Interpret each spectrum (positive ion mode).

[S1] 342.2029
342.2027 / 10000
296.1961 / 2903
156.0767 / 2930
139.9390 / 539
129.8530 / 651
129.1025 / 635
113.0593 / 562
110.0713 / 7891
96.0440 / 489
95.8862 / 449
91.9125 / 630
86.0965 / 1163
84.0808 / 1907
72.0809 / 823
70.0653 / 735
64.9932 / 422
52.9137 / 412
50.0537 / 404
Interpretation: Ion formula probably C16H28N3O5+. A better scan would help confirm this. (p = 0.66). tR 0.7 min.
Assigned peaks: 342.2027 = C16H28N3O5+ (precursor); 296.1961 = C15H26N3O3+ (loss of CH2O2); 156.0767 = C6H10N3O2+; 129.1025 = C6H13N2O+; 113.0593 = C6H9O2+; 110.0713 = C5H8N3+; 96.0440 = C5H6NO+; 86.0965 = C5H12N+; 84.0808 = C5H10N+; 72.0809 = C4H10N+; 70.0653 = C4H8N+

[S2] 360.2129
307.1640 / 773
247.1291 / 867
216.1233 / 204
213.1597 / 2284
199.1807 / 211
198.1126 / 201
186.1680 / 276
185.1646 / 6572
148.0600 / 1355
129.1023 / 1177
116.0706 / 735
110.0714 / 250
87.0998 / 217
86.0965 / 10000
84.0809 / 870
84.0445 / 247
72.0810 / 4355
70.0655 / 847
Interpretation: [M+H]+ of C16H29N3O6; a weak lead is Leu-Val-Glu, CC(C)CC(N)C(=O)NC(C(=O)NC(CCC(=O)O)C(=O)O)C(C)C or something close to it. Class: Polypeptides. (p = 0.51). tR 0.6 min.
Possible structures for C16H29N3O6 [M+H]+ (probability): Val-Ile-Glu, CCC(C)C(NC(=O)C(N)C(C)C)C(=O)NC(CCC(=O)O)C(=O)O (6%); Leu-Val-Glu, CC(C)CC(N)C(=O)NC(C(=O)NC(CCC(=O)O)C(=O)O)C(C)C (4%); Ile-Val-Glu, CCC(C)C(N)C(=O)NC(C(=O)NC(CCC(=O)O)C(=O)O)C(C)C (4%); other (86%)
Assigned peaks: 307.1640 = C16H23N2O4+ (loss of 2 H2O + NH3); 247.1291 = C10H19N2O5+; 213.1597 = C11H21N2O2+; 185.1646 = C10H21N2O+; 148.0600 = C5H10NO4+; 129.1023 = C6H13N2O+; 116.0706 = C5H10NO2+; 86.0965 = C5H12N+; 84.0809 = C5H10N+; 72.0810 = C4H10N+; 70.0655 = C4H8N+

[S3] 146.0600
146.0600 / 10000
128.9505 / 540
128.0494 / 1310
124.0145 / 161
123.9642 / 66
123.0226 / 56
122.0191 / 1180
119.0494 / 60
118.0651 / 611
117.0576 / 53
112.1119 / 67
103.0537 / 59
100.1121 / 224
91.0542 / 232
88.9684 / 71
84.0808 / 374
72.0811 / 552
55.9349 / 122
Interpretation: The ion is C9H8NO+. tR 0.7 min.

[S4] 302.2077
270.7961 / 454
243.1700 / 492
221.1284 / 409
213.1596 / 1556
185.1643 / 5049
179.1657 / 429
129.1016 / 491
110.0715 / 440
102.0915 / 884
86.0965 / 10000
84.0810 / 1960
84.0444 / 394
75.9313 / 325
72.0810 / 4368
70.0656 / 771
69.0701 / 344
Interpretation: [M+H]+ of C14H27N3O4; a weak lead is Ile-Val-Ala, CCC(C)C(N)C(=O)NC(C(=O)NC(C)C(=O)O)C(C)C or something close to it. (p = 0.51). tR 0.7 min.
Possible structures for C14H27N3O4 [M+H]+ (probability): Ile-Val-Ala, CCC(C)C(N)C(=O)NC(C(=O)NC(C)C(=O)O)C(C)C (24%); Val-Ile-Ala, CCC(C)C(NC(=O)C(N)C(C)C)C(=O)NC(C)C(=O)O (4%); Leu-Val-Ala, CC(C)CC(N)C(=O)NC(C(=O)NC(C)C(=O)O)C(C)C (3%); other (69%)
Assigned peaks: 243.1700 = C12H23N2O3+ (loss of C2H5NO); 221.1284 = C12H17N2O2+ (loss of C2H11NO2); 213.1596 = C11H21N2O2+ (loss of C3H7NO2); 185.1643 = C10H21N2O+; 129.1016 = C6H13N2O+; 110.0715 = C5H8N3+; 102.0915 = C5H12NO+; 86.0965 = C5H12N+; 84.0810 = C5H10N+; 72.0810 = C4H10N+; 70.0656 = C4H8N+

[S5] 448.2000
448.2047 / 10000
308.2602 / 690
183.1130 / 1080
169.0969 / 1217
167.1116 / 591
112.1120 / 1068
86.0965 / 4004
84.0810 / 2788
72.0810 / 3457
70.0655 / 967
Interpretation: Low-mass fragments fit 112.1120 C7H14N+, 86.0965 C5H12N+, 84.0810 C5H10N+, 72.0810 C4H10N+, 70.0655 C4H8N+. tR 0.6 min.

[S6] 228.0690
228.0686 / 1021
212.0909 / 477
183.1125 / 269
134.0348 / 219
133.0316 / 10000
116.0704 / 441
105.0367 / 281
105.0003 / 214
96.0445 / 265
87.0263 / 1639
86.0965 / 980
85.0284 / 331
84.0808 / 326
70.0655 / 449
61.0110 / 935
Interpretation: Ion formula probably C10H14NO3S+. (p = 0.70). tR 0.6 min.
Possible structures for C10H14NO3S [M]+ (probability): CSCCC(C(=O)O)[n+]1cccc(O)c1 (in silico) (17%); other (83%)
Assigned peaks: 228.0686 = C10H14NO3S+ (precursor); 133.0316 = C5H9O2S+ (loss of C5H5NO); 116.0704 = C5H10NO2+; 87.0263 = C4H7S+; 70.0655 = C4H8N+; 61.0110 = C2H5S+

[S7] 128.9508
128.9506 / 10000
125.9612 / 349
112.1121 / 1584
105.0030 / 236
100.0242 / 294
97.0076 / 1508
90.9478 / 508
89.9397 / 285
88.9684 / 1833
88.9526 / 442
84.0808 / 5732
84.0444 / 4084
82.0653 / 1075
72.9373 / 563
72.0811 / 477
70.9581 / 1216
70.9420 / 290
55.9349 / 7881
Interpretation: Reads as inorganic or metal-containing ion. (p = 0.80). tR 0.8 min.

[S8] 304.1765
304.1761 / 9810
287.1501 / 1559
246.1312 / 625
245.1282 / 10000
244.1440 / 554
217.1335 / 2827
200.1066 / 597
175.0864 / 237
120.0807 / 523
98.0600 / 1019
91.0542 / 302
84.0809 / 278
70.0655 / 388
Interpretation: [M+H]+ of C15H21N5O2; probably N=C(N)NCCCC1NC(=O)C(Cc2ccccc2)NC1=O or a near isomer. Class: Carboxylic acids and derivatives. (p = 0.76). tR 0.7 min.
Possible structures for C15H21N5O2 [M+H]+ (probability): N=C(N)NCCCC1NC(=O)C(Cc2ccccc2)NC1=O (76%); other (24%)
Assigned peaks: 304.1761 = C15H22N5O2+ (precursor); 287.1501 = C15H19N4O2+ (loss of NH3); 245.1282 = C14H17N2O2+ (loss of CH5N3); 244.1440 = C14H18N3O+ (loss of CH4N2O); 217.1335 = C13H17N2O+ (loss of C2H5N3O); 200.1066 = C13H14NO+; 120.0807 = C8H10N+; 98.0600 = C5H8NO+

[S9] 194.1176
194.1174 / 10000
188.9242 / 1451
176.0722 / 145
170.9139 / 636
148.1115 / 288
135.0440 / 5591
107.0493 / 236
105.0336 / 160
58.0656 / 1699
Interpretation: [M]+ of C11H16NO2; a weak lead is (4-carboxyphenyl)methyl-trimethylazanium, C[N+](C)(C)Cc1ccc(C(=O)O)cc1 or something close to it. Class: Benzene and substituted derivatives. (p = 0.52). tR 0.6 min.
Possible structures for C11H16NO2 [M]+ (probability): (4-carboxyphenyl)methyl-trimethylazanium, C[N+](C)(C)Cc1ccc(C(=O)O)cc1 (39%); (3-carboxyphenyl)methyl-trimethylazanium, C[N+](C)(C)Cc1cccc(C(=O)O)c1 (3%); other (58%)
Assigned peaks: 194.1174 = C11H16NO2+ (precursor); 148.1115 = C10H14N+ (loss of CH2O2); 135.0440 = C8H7O2+ (loss of C3H9N); 107.0493 = C7H7O+ (loss of C4H9NO); 58.0656 = C3H8N+

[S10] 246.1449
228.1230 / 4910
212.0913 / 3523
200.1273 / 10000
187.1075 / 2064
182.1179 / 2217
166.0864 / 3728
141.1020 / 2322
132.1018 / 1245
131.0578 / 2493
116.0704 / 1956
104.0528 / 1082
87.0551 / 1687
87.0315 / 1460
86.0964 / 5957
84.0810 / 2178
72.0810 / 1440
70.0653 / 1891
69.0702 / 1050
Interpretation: Likely formula C10H19N3O4 ([M+H]+, ion C10H20N3O4+). Class: Carboxylic acids and derivatives. (p = 0.98). tR 0.6 min.
Assigned peaks: 187.1075 = C8H15N2O3+ (loss of C2H5NO); 166.0864 = C9H12NO2+ (loss of CH8N2O2); 141.1020 = C7H13N2O+; 132.1018 = C6H14NO2+; 116.0704 = C5H10NO2+; 87.0551 = C3H7N2O+; 86.0964 = C5H12N+; 84.0810 = C5H10N+; 72.0810 = C4H10N+; 70.0653 = C4H8N+; 69.0702 = C5H9+

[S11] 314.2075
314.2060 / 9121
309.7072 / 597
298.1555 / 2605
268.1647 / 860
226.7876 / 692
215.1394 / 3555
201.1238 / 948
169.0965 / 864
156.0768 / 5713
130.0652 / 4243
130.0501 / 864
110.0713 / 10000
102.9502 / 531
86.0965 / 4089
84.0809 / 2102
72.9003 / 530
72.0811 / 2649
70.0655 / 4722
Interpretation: Likely formula C15H27N3O4 ([M+H]+, ion C15H28N3O4+). A better scan would help confirm this. (p = 0.74). tR 0.7 min.
Assigned peaks: 314.2060 = C15H28N3O4+ (precursor); 268.1647 = C13H22N3O3+ (loss of C2H6O); 215.1394 = C10H19N2O3+ (loss of C5H9NO); 201.1238 = C9H17N2O3+; 169.0965 = C8H13N2O2+; 156.0768 = C6H10N3O2+; 130.0652 = C9H8N+; 130.0501 = C5H8NO3+; 110.0713 = C5H8N3+; 86.0965 = C5H12N+; 84.0809 = C5H10N+; 72.0811 = C4H10N+; 70.0655 = C4H8N+

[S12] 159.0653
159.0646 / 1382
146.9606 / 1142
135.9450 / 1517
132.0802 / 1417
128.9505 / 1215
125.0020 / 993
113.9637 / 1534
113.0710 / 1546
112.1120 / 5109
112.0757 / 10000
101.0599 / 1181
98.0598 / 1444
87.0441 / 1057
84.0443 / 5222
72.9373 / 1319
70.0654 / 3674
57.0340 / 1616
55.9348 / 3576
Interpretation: Low-mass fragments fit 113.0710 C5H9N2O+, 101.0599 C5H9O2+, 87.0441 C4H7O2+, 84.0443 C4H6NO+, 57.0340 C3H5O+. tR 0.6 min.

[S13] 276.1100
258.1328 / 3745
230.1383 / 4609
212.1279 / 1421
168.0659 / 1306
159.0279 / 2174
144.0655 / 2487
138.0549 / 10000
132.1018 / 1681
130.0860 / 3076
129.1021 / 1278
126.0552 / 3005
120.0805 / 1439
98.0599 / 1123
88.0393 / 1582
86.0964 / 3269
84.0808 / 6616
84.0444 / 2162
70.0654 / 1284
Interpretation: Low-mass fragments fit 168.0659 C8H10NO3+, 144.0655 C6H10NO3+, 138.0549 C7H8NO2+, 132.1018 C6H14NO2+, 126.0552 C6H8NO2+, 120.0805 C8H10N+, 88.0393 C3H6NO2+, 86.0964 C5H12N+, 84.0808 C5H10N+, 84.0444 C4H6NO+, 70.0654 C4H8N+. tR 0.5 min.

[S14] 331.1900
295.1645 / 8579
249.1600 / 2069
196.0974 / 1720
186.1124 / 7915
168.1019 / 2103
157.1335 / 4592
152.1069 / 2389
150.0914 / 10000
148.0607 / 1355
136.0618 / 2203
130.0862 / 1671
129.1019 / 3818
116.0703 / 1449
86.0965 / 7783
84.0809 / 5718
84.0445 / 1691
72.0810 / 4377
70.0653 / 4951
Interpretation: Low-mass fragments fit 157.1335 C8H17N2O+, 152.1069 C9H14NO+, 150.0914 C9H12NO+, 130.0862 C6H12NO2+, 116.0703 C5H10NO2+, 86.0965 C5H12N+, 84.0809 C5H10N+, 84.0445 C4H6NO+, 72.0810 C4H10N+, 70.0653 C4H8N+. tR 0.5 min.

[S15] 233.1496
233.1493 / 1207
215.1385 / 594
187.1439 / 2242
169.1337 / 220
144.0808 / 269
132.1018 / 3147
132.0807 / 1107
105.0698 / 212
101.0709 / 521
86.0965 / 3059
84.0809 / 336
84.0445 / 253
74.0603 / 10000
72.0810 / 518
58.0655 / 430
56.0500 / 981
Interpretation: Likely formula C10H20N2O4 ([M+H]+, ion C10H21N2O4+). Class: Carboxylic acids and derivatives. (p = 0.98). tR 0.5 min.
Possible structures for C10H20N2O4 [M+H]+ (probability): Threonylleucine, CC(C)CC(NC(=O)C(N)C(C)O)C(=O)O (30%); Thr-Ile, CCC(C)C(NC(=O)C(N)C(C)O)C(=O)O (10%); other (60%)
Assigned peaks: 233.1493 = C10H21N2O4+ (precursor); 215.1385 = C10H19N2O3+ (loss of H2O); 187.1439 = C9H19N2O2+ (loss of CH2O2); 132.1018 = C6H14NO2+; 132.0807 = C9H10N+; 101.0709 = C4H9N2O+; 86.0965 = C5H12N+; 74.0603 = C3H8NO+; 72.0810 = C4H10N+; 58.0655 = C3H8N+; 56.0500 = C3H6N+

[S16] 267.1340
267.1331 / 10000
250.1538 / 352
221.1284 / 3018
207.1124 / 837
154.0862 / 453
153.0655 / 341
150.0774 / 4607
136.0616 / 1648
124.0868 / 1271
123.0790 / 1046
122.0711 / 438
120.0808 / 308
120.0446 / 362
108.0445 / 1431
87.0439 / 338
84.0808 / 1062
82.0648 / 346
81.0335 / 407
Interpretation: Ion formula probably C13H19N2O4+. A better scan would help confirm this. tR 0.6 min.

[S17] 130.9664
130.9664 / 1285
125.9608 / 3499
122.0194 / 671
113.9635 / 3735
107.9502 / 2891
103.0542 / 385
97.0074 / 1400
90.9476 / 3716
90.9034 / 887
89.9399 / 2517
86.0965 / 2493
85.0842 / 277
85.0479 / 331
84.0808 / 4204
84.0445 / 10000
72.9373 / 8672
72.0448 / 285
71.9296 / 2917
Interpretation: Reads as inorganic or metal-containing ion. (p = 0.80). tR 0.8 min.

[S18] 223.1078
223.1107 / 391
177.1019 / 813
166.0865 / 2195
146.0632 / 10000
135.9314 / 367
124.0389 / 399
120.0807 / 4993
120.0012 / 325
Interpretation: Glycyl-phenylalanine, NCC(=O)NC(Cc1ccccc1)C(=O)O or a close isomer (C11H14N2O3, [M+H]+). Much of the strong signal is not assigned to this ion. tR 0.8 min.

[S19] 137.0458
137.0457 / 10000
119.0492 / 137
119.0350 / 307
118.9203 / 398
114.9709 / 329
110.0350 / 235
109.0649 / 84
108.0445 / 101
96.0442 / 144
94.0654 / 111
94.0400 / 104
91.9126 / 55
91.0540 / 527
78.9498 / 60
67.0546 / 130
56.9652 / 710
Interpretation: Likely formula C5H4N4O ([M+H]+, ion C5H5N4O+). tR 0.8 min.

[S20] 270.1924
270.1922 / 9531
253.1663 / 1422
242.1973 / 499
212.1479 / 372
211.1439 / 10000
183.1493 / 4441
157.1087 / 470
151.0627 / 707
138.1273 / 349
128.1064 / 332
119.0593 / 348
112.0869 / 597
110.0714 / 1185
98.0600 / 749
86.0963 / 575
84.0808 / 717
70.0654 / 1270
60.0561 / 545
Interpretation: [M+H]+ of C12H23N5O2; a weak lead is cyclo(L-Leu-Arg), CC(C)CC1NC(=O)C(CCCNC(=N)N)NC1=O or something close to it. Class: Carboxylic acids and derivatives. (p = 0.52). tR 0.7 min.
Possible structures for C12H23N5O2 [M+H]+ (probability): cyclo(L-Leu-Arg), CC(C)CC1NC(=O)C(CCCNC(=N)N)NC1=O (44%); CCC(C)C1NC(=O)C(CCCNC(=N)N)NC1=O (in silico) (7%); other (49%)
Assigned peaks: 270.1922 = C12H24N5O2+ (precursor); 253.1663 = C12H21N4O2+ (loss of NH3); 242.1973 = C11H24N5O+ (loss of CO); 211.1439 = C11H19N2O2+ (loss of CH5N3); 183.1493 = C10H19N2O+ (loss of C2H5N3O); 157.1087 = C6H13N4O+; 112.0869 = C5H10N3+; 110.0714 = C5H8N3+; 98.0600 = C5H8NO+; 86.0963 = C5H12N+; 84.0808 = C5H10N+; 70.0654 = C4H8N+

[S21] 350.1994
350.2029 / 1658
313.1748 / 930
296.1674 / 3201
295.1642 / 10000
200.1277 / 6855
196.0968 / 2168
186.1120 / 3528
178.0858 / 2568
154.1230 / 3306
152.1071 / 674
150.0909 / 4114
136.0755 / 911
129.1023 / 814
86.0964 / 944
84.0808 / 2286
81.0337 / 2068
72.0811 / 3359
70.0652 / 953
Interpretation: Low-mass fragments fit 154.1230 C9H16NO+, 152.1071 C9H14NO+, 129.1023 C6H13N2O+, 86.0964 C5H12N+, 84.0808 C5H10N+, 81.0337 C5H5O+, 72.0811 C4H10N+, 70.0652 C4H8N+. tR 0.6 min.

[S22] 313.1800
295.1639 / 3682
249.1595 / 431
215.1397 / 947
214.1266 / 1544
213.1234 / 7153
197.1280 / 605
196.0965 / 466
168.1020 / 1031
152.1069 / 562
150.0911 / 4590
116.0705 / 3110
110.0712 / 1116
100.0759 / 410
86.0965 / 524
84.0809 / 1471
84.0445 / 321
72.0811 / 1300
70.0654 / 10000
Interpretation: Low-mass fragments fit 152.1069 C9H14NO+, 110.0712 C5H8N3+, 86.0965 C5H12N+, 84.0809 C5H10N+, 72.0811 C4H10N+, 70.0654 C4H8N+. tR 0.6 min.

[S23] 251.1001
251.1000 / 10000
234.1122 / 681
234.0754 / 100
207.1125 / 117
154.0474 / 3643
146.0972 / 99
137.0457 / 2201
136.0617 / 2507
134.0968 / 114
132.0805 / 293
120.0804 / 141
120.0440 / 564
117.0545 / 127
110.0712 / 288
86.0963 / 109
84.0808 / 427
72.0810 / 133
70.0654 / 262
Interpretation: Ion formula probably C10H16N2NaO4+. tR 0.5 min.

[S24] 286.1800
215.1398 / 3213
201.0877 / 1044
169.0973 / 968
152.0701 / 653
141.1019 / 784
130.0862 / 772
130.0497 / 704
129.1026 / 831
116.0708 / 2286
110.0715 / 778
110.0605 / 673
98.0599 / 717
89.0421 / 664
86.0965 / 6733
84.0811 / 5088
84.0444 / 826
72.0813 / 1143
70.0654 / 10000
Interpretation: Ranked ion formulas (unconfirmed): C18H24NO2+ (60% of fragment height). The first would be C18H23NO2 as [M+H]+. Under C18H24NO2+: fragments: 152.0701 C8H10NO2+, 130.0862 C6H12NO2+, 116.0708 C5H10NO2+, 110.0605 C6H8NO+, 98.0599 C5H8NO+, 86.0965 C5H12N+, 84.0811 C5H10N+, 84.0444 C4H6NO+, 72.0813 C4H10N+, 70.0654 C4H8N+. tR 0.6 min.

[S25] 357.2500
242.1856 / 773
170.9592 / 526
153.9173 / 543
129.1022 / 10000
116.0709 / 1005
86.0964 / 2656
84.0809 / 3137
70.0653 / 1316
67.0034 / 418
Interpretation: [M+H]+ of C17H32N4O4; a weak lead is Lys-Leu-Pro, CC(C)CC(NC(=O)C(N)CCCCN)C(=O)N1CCCC1C(=O)O or something close to it. Class: Carboxylic acids and derivatives. (p = 0.51). tR 0.7 min.
Possible structures for C17H32N4O4 [M+H]+ (probability): Lys-Leu-Pro, CC(C)CC(NC(=O)C(N)CCCCN)C(=O)N1CCCC1C(=O)O (22%); Lys-Ile-Pro, CCC(C)C(NC(=O)C(N)CCCCN)C(=O)N1CCCC1C(=O)O (15%); other (63%)
Assigned peaks: 242.1856 = C12H24N3O2+; 129.1022 = C6H13N2O+; 116.0709 = C5H10NO2+; 86.0964 = C5H12N+; 84.0809 = C5H10N+; 70.0653 = C4H8N+; 67.0034 = H3O4+

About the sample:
Organism or sample type: Mus musculus
MS platform: Q Exactive
Study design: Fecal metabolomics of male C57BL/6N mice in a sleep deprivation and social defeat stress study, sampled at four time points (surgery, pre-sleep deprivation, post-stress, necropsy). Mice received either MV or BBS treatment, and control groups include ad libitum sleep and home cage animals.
This injection: strain: C57BL/6N; treatment: MV; time: post stress; method: C18 reverse phase, positive mode, Q Exactive; material: stool; extract: methanol-water (1:1); latitude and longitude as deposited: 42.06 N, 87.67 W; sleep: sleep deprivation
Data set: ONR Primary - Stool
Keywords: sleep, GNPS, ONR, Stool, Metabolomics
